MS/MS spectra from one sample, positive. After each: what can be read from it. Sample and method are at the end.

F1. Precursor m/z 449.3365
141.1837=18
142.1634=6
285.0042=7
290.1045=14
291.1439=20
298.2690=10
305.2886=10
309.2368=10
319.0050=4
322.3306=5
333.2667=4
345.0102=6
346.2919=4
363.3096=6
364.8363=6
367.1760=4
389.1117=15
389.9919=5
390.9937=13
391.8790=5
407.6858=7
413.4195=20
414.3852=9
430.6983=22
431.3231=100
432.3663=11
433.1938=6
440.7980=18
Ion formula probably C26H45N2O4+. This scan alone may not settle the call. RT 12.0 min.

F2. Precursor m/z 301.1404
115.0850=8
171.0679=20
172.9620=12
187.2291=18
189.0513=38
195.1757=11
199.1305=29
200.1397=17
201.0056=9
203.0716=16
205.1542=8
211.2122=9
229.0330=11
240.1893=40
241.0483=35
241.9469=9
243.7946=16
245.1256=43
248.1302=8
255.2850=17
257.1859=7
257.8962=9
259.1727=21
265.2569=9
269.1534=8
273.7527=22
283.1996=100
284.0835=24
Ion formula probably C16H22NaO4+. RT 12.1 min.

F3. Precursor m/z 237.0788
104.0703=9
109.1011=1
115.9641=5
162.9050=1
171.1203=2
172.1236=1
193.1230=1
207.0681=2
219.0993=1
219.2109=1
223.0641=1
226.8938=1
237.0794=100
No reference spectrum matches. No confident formula. Neutral losses: CH2O to 207.0681. Fragments with one fitting formula: 109.1011 C8H13+. RT 12.2 min.

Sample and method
Organism or sample type: Homo sapiens
Study design: Plasma lipidomics of two patient cohorts sampled before and one hour after an intervention: exercise treadmill testing or a planned myocardial infarction. Each patient serves as their own control.
Preparation in this study: Modified Folch chloroform/methanol extraction of 25 µL plasma; reversed-phase CSH C18 LC with positive ESI on an LTQ Orbitrap Velos; Agilent 6560 IM-QTOF also used.
Method: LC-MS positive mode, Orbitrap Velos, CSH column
Extract: modified Folch chloroform/methanol
Material: plasma
Data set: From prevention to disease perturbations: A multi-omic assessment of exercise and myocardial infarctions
